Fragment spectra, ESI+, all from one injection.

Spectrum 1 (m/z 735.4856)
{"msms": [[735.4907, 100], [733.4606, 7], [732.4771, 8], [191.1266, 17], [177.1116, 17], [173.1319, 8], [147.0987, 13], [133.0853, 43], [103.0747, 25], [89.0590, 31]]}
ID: Low-mass fragments fit 173.1319 C13H17+, 133.0853 C6H13O3+, 89.0590 C4H9O2+. Often a marker: 133.0853 (polyethylene glycol unit), 89.0590 (polyethylene glycol unit); isomers are possible. It comes off at 6.0 min.

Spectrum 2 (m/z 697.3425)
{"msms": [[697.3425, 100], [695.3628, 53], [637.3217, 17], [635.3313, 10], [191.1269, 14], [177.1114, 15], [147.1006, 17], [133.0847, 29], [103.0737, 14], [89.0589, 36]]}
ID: Low-mass fragments fit 89.0589 C4H9O2+. Often a marker: 89.0589 (polyethylene glycol unit); isomers are possible. It comes off at 6.0 min.

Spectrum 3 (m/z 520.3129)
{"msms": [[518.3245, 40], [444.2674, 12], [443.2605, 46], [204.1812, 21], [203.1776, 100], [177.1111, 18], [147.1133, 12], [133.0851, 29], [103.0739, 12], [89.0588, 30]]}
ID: Composition C25H46NO10+; not identified further. A better scan would help confirm this. It comes off at 6.0 min.
Peak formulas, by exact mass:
  444.2674 C23H40O8+•
  443.2605 C23H39O8+ loss of C2H7NO2
  203.1776 C15H23+
  133.0851 C6H13O3+
  103.0739 C5H11O2+
  89.0588 C4H9O2+

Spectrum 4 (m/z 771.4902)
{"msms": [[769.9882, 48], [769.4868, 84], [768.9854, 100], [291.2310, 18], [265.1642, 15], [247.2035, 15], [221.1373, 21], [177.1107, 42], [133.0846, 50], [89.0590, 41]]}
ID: Tentative composition C39H72NaO13+. A better scan would help confirm this. It comes off at 6.2 min.

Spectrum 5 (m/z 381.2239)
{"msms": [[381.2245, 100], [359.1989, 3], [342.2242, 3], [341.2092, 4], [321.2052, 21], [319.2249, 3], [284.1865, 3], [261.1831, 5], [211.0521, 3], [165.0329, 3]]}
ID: Tentative composition C19H34NaO6+. A better scan would help confirm this. It comes off at 6.1 min.

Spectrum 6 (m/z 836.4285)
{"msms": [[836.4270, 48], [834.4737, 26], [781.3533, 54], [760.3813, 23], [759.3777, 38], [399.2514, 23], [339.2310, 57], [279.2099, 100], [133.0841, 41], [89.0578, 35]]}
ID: Tentative composition C39H66NO18+. Another ion of the same compound would help confirm this. It comes off at 6.0 min.
Peak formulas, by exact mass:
  836.4270 C39H66NO18+ (precursor)
  760.3813 C37H60O16+•
  759.3777 C37H59O16+ loss of C2H7NO2
  399.2514 C25H35O4+
  339.2310 C23H31O2+
  279.2099 C21H27+
  133.0841 C6H13O3+

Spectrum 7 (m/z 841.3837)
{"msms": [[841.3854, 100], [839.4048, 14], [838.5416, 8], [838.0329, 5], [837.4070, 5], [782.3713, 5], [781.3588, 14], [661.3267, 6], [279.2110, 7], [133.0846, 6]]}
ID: Tentative composition C41H54N8NaO10+. A better scan would help confirm this. It comes off at 6.0 min.
Peak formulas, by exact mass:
  841.3854 C41H54N8NaO10+ (precursor)
  781.3588 C39H50N8NaO8+ loss of C2H4O2
  279.2110 C10H27N6O3+

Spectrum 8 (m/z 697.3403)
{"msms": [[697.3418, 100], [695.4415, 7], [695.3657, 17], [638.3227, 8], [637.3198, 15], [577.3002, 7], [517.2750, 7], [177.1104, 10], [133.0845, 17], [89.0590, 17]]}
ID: Losses from the precursor: C6H12O6 to 517.2750. Low-mass fragments fit 89.0590 C4H9O2+. Often a marker: 89.0590 (polyethylene glycol unit); isomers are possible. It comes off at 6.1 min.

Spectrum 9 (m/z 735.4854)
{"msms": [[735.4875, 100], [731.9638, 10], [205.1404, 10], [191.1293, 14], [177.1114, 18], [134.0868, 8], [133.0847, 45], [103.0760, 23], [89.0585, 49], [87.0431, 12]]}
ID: Low-mass fragments fit 89.0585 C4H9O2+, 87.0431 C4H7O2+. Often a marker: 89.0585 (polyethylene glycol unit); isomers are possible. It comes off at 6.0 min.

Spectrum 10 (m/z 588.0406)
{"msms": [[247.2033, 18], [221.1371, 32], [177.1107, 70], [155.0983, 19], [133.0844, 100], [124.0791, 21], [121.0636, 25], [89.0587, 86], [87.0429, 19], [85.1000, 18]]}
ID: Low-mass fragments fit 89.0587 C4H9O2+, 87.0429 C4H7O2+, 85.1000 C6H13+. Often a marker: 89.0587 (polyethylene glycol unit); isomers are possible. It comes off at 6.1 min.

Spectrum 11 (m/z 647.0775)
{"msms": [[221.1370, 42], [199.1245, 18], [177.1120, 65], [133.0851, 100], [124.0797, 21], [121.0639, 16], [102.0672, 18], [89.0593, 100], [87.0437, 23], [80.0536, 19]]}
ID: Low-mass fragments fit 89.0593 C4H9O2+, 87.0437 C4H7O2+. Often a marker: 89.0593 (polyethylene glycol unit); isomers are possible. It comes off at 6.1 min.

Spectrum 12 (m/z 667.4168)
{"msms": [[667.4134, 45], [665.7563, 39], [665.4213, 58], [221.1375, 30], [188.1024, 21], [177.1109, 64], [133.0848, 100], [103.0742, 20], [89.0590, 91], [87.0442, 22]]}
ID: Low-mass fragments fit 89.0590 C4H9O2+, 87.0442 C4H7O2+. Often a marker: 89.0590 (polyethylene glycol unit); isomers are possible. It comes off at 6.1 min.

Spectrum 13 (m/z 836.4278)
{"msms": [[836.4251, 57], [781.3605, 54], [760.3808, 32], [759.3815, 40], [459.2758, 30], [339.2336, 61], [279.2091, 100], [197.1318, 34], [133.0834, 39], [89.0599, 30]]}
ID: Tentative composition C39H66NO18+. Another ion of the same compound would help confirm this. It comes off at 6.0 min.
Peak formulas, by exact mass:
  836.4251 C39H66NO18+ (precursor)
  760.3808 C37H60O16+•
  759.3815 C33H61NO18+•
  459.2758 C20H43O11+
  339.2336 C16H35O7+
  279.2091 C21H27+
  197.1318 C15H17+
  89.0599 C4H9O2+

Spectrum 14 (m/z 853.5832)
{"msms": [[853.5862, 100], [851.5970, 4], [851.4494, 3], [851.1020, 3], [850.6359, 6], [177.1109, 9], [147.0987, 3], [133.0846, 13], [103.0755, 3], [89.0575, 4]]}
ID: Tentative composition C42H86NaO15+. Another ion of the same compound would help confirm this. It comes off at 6.1 min.

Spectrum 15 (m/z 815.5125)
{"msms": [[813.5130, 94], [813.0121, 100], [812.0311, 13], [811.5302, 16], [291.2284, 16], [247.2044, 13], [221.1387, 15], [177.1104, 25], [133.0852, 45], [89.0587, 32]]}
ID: Low-mass fragments fit 89.0587 C4H9O2+. Often a marker: 89.0587 (polyethylene glycol unit); isomers are possible. It comes off at 6.2 min.

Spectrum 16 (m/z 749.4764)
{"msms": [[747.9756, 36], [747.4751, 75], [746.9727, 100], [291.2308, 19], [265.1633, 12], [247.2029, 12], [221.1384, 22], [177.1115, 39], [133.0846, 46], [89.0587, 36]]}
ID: Low-mass fragments fit 89.0587 C4H9O2+. Often a marker: 89.0587 (polyethylene glycol unit); isomers are possible. It comes off at 6.2 min.

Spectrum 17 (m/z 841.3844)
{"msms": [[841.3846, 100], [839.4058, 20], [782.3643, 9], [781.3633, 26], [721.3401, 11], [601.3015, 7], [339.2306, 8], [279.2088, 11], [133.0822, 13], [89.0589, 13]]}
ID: Tentative composition C41H54N8NaO10+. A better scan would help confirm this. It comes off at 6.0 min.
Peak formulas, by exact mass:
  841.3846 C41H54N8NaO10+ (precursor)
  279.2088 C21H27+

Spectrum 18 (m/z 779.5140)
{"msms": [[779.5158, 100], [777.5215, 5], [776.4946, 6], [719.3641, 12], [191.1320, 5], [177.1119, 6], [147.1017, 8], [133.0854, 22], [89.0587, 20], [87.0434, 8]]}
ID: Low-mass fragments fit 133.0854 C6H13O3+, 89.0587 C4H9O2+, 87.0434 C4H7O2+. Often a marker: 133.0854 (polyethylene glycol unit), 89.0587 (polyethylene glycol unit); isomers are possible. It comes off at 6.0 min.

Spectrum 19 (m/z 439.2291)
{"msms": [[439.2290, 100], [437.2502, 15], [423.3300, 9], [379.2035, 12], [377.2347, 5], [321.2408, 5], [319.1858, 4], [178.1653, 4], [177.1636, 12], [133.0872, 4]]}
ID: Tentative composition C21H36NaO8+. A better scan would help confirm this. It comes off at 6.0 min.

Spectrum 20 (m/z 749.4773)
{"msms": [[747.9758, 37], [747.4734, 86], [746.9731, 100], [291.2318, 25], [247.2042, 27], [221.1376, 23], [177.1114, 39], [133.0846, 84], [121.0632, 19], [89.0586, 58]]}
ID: Low-mass fragments fit 89.0586 C4H9O2+. Often a marker: 89.0586 (polyethylene glycol unit); isomers are possible. It comes off at 6.2 min.

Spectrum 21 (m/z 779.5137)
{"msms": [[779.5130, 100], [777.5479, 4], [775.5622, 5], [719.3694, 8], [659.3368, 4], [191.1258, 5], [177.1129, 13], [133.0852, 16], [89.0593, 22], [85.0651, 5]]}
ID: Tentative composition C40H75O14+. It comes off at 6.0 min.

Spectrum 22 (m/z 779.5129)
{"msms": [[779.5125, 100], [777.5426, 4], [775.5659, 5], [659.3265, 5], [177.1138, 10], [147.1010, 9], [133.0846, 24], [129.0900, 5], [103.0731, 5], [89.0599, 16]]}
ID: Low-mass fragments fit 147.1010 C7H15O3+, 89.0599 C4H9O2+. Often a marker: 89.0599 (polyethylene glycol unit); isomers are possible. It comes off at 6.0 min.

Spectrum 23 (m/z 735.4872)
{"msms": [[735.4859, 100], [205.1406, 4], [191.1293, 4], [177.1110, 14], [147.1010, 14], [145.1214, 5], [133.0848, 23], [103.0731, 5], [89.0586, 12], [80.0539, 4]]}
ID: Low-mass fragments fit 147.1010 C7H15O3+, 89.0586 C4H9O2+. Often a marker: 89.0586 (polyethylene glycol unit); isomers are possible. It comes off at 6.0 min.

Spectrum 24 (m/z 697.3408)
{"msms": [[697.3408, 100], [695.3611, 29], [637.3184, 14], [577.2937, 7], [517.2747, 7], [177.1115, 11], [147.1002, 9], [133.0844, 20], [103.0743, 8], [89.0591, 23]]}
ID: Tentative composition C33H54NaO14+. A better scan would help confirm this. It comes off at 6.0 min.
Peak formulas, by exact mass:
  697.3408 C33H54NaO14+ (precursor)
  517.2747 C27H42NaO8+
  147.1002 C7H15O3+
  133.0844 C6H13O3+
  103.0743 C5H11O2+
  89.0591 C4H9O2+

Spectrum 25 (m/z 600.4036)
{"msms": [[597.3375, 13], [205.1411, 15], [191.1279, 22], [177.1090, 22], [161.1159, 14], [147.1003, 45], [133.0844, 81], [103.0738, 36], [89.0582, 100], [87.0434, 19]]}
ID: Low-mass fragments fit 89.0582 C4H9O2+, 87.0434 C4H7O2+. Often a marker: 89.0582 (polyethylene glycol unit); isomers are possible. It comes off at 6.0 min.

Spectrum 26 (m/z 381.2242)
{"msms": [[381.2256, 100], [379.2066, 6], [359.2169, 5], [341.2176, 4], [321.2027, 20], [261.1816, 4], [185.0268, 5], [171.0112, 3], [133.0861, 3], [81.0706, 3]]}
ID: Losses from the precursor: C2H4O2 to 321.2027. It comes off at 6.1 min.

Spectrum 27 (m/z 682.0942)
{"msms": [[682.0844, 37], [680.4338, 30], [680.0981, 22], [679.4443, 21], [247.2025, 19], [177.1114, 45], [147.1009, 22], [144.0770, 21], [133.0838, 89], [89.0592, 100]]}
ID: Low-mass fragments fit 147.1009 C7H15O3+, 89.0592 C4H9O2+. Often a marker: 89.0592 (polyethylene glycol unit); isomers are possible. It comes off at 6.1 min.

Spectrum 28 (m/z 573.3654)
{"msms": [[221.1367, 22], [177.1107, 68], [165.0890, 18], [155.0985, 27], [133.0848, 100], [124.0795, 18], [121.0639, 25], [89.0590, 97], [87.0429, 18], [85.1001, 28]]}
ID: C30H53O10+; most likely C30H52O10 as [M+H]+. No structure assigned. It comes off at 6.1 min.
Peak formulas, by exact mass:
  221.1367 C10H21O5+
  165.0890 C10H13O2+
  133.0848 C6H13O3+
  121.0639 C8H9O+
  89.0590 C4H9O2+
  87.0429 C4H7O2+
  85.1001 C6H13+

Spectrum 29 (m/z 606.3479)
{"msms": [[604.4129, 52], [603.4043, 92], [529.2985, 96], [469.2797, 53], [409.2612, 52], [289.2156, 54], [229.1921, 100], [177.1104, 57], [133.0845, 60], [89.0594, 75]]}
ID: Tentative composition C29H52NO12+. A better scan would help confirm this. It comes off at 6.0 min.
Peak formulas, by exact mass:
  529.2985 C27H45O10+ loss of C2H7NO2
  469.2797 C28H39NO5+•
  289.2156 C19H29O2+
  229.1921 C17H25+
  133.0845 C6H13O3+
  89.0594 C4H9O2+

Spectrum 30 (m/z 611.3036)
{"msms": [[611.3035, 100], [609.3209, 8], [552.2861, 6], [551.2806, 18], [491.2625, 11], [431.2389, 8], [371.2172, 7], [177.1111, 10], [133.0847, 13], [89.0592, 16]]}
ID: Tentative composition C29H48NaO12+. It comes off at 6.0 min.
Peak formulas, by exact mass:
  611.3035 C29H48NaO12+ (precursor)
  491.2625 C27H39O8+
  431.2389 C23H36NaO6+
  371.2172 C21H32NaO4+
  133.0847 C6H13O3+
  89.0592 C4H9O2+

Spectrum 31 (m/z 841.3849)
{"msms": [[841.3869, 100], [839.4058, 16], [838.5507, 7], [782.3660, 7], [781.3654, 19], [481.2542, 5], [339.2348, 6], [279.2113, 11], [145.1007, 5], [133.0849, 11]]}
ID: Low-mass fragments fit 145.1007 C11H13+. It comes off at 6.0 min.

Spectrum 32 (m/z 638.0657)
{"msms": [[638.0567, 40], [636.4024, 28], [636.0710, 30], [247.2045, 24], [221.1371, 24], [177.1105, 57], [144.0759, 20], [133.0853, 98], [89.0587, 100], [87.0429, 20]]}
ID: Low-mass fragments fit 133.0853 C6H13O3+, 89.0587 C4H9O2+, 87.0429 C4H7O2+. Often a marker: 133.0853 (polyethylene glycol unit), 89.0587 (polyethylene glycol unit); isomers are possible. It comes off at 6.1 min.

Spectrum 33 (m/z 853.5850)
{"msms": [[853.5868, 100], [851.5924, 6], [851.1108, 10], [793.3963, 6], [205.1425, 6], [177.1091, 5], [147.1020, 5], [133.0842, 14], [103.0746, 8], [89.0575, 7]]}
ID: No annotation. It comes off at 6.0 min.

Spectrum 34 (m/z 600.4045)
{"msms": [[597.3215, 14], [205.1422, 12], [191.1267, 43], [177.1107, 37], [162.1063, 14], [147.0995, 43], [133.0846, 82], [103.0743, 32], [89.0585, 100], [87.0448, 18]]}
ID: Low-mass fragments fit 89.0585 C4H9O2+. Often a marker: 89.0585 (polyethylene glycol unit); isomers are possible. It comes off at 6.0 min.

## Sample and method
Organism or sample type: Homo sapiens
MS platform: maXis
Study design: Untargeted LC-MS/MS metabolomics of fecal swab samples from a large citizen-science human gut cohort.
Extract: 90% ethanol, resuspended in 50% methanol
Material: feces
Dataset: AmericanGut3K dataset
